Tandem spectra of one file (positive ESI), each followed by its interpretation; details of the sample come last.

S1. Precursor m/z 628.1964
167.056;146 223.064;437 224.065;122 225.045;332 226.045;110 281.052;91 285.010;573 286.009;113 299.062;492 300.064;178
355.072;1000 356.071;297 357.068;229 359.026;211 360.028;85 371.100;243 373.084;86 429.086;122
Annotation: Likely siloxane background ion. Retention 570 s.

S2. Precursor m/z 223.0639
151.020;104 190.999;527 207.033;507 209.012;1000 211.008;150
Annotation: Likely metal adduct ion. Retention 324 s.

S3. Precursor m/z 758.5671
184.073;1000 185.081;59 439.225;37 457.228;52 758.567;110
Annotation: Probably PC 34:2, C42H80NO8P, as [M+H]+. Retention 605 s.

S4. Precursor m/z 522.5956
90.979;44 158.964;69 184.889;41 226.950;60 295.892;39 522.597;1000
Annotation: Tentative composition C36H76N+. Retention 666 s.

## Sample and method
Acquired on: maXis
Run type: blank
Method: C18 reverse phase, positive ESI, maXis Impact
Dataset: Sytem wide MS class 2018 Food group 2 tomato
MassIVE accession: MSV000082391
